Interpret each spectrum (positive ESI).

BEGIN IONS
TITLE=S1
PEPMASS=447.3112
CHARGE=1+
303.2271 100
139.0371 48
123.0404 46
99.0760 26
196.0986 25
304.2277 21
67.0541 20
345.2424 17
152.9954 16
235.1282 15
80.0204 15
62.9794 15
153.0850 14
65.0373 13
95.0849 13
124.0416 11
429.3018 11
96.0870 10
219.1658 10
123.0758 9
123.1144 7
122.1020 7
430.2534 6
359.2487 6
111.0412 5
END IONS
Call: Precursor loses H2O to 429.3018. Low-mass fragments fit 67.0541 C5H7+. Eluted at 244 s.

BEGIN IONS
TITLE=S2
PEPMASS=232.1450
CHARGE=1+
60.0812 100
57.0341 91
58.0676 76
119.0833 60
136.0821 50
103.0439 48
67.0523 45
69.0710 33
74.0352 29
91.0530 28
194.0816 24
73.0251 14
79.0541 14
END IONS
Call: Low-mass fragments fit 79.0541 C6H7+, 69.0710 C5H9+, 60.0812 C3H10N+, 57.0341 C3H5O+. Eluted at 253 s.

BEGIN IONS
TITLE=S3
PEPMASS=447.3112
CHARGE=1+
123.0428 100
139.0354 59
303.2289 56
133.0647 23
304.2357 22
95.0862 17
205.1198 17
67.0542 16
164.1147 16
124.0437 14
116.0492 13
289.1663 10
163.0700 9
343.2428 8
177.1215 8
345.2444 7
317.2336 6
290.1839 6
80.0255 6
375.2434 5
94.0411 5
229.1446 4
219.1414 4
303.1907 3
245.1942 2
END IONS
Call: Low-mass fragments fit 95.0862 C7H11+, 67.0542 C5H7+. Eluted at 241 s.

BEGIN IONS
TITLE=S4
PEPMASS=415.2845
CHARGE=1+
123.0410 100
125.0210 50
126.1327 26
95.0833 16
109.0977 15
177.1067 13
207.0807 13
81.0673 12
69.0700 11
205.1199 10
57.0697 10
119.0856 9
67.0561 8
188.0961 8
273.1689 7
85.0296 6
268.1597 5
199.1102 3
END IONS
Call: Low-mass fragments fit 119.0856 C9H11+, 85.0296 C4H5O2+, 69.0700 C5H9+, 57.0697 C4H9+. Eluted at 246 s.

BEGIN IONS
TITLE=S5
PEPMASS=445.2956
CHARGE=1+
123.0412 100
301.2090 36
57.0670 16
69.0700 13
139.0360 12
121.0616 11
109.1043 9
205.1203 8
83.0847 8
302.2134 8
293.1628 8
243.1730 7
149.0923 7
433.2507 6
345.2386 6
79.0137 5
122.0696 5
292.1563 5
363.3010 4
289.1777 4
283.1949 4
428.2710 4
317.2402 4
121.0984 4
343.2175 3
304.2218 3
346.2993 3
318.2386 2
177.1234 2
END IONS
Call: Low-mass fragments fit 83.0847 C6H11+, 69.0700 C5H9+. Eluted at 241 s.

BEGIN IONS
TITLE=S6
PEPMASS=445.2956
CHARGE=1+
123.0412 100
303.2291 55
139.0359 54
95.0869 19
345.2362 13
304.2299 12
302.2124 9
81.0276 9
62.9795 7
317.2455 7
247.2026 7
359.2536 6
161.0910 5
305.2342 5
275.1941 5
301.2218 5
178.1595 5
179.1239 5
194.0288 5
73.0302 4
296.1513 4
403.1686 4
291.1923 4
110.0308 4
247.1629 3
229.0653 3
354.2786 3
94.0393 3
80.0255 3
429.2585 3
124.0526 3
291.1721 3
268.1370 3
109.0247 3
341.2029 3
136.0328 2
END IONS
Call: Low-mass fragments fit 161.0910 C6H13N2O3+, 95.0869 C7H11+. Eluted at 237 s.

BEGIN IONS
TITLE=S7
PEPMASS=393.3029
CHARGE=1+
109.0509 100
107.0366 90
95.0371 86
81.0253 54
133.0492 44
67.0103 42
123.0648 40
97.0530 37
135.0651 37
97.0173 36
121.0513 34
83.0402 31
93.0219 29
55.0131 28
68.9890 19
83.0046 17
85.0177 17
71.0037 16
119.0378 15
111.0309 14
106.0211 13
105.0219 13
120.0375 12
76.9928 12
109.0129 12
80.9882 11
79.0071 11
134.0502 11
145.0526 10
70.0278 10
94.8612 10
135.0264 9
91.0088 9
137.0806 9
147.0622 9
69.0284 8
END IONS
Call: Low-mass fragments fit 70.0278 C3H4NO+. Eluted at 220 s.

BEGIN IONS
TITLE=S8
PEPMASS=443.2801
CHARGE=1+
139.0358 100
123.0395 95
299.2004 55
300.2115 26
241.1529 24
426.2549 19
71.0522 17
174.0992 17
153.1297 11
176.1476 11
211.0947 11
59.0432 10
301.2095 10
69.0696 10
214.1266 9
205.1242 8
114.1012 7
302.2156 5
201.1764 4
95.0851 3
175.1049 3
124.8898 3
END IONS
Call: Precursor loses NH3 to 426.2549. Low-mass fragments fit 114.1012 C5H12N3+, 69.0696 C5H9+. Eluted at 235 s.

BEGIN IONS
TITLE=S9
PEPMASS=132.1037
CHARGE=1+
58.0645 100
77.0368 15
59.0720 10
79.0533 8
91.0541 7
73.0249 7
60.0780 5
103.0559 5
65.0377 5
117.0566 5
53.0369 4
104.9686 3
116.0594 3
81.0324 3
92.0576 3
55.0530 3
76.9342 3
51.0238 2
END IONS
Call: No annotation. Eluted at 236 s.

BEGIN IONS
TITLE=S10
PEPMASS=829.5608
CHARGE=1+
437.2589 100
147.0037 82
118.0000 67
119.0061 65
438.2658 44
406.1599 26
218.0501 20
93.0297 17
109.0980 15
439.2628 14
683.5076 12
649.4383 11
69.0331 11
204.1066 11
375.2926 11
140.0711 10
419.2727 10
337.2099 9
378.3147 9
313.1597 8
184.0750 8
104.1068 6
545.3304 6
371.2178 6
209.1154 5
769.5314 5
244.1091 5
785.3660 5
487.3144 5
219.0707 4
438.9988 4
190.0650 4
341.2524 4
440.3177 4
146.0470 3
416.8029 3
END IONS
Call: Precursor loses C6H10O4 to 683.5076. Low-mass fragments fit 104.1068 C5H14NO+. Eluted at 251 s.

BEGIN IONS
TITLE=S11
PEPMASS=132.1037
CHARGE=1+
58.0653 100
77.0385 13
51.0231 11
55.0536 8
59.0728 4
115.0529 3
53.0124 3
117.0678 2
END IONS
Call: Low-mass fragments fit 58.0653 C3H8N+. Eluted at 253 s.

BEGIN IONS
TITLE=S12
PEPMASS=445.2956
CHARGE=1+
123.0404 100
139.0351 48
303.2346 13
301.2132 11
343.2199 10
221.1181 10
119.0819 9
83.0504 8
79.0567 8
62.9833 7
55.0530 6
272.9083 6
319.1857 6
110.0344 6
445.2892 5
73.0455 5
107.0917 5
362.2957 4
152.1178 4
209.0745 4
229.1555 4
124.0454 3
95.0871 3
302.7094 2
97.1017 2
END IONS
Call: Low-mass fragments fit 83.0504 C5H7O+, 55.0530 C4H7+. Eluted at 236 s.

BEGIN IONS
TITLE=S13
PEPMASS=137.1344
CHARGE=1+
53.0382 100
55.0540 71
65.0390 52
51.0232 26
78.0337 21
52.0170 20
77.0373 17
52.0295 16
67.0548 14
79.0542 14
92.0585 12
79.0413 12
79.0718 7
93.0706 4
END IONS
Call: Low-mass fragments fit 79.0542 C6H7+, 67.0548 C5H7+, 65.0390 C5H5+, 51.0232 C4H3+. Eluted at 248 s.

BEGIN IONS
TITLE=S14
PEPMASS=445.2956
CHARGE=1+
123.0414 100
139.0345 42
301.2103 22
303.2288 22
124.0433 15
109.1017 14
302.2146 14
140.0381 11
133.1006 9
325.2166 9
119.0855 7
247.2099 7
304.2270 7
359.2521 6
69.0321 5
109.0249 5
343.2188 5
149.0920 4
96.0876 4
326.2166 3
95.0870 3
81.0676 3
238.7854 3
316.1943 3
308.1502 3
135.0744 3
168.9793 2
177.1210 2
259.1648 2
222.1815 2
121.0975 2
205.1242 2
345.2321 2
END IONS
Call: Low-mass fragments fit 119.0855 C9H11+, 109.1017 C8H13+. Eluted at 238 s.

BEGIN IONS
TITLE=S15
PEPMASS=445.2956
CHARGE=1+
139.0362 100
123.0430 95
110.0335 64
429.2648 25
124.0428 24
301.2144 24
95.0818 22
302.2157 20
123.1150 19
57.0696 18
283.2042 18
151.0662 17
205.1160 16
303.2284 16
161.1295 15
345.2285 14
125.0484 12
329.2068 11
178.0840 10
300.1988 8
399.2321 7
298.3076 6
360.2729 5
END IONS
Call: Low-mass fragments fit 110.0335 C4H4N3O+, 57.0696 C4H9+. Eluted at 235 s.

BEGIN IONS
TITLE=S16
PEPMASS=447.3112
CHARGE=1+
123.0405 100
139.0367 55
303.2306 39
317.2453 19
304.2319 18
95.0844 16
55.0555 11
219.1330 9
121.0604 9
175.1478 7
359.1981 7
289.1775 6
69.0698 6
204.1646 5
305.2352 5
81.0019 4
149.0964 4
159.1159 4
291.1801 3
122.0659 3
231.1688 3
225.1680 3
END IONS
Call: Low-mass fragments fit 69.0698 C5H9+, 55.0555 C4H7+. Eluted at 242 s.

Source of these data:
Species named by the depositors: Marine sponges, algae and tunicates
Study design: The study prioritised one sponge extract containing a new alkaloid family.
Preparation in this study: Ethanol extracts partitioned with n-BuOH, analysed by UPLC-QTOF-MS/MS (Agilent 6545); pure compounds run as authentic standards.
Extract: n-BuOH partition of EtOH extract
Material: marine sponge n-BuOH extract
Method: UPLC-QTOF MS/MS, Agilent 6545
Study: Marine Specimens Lab
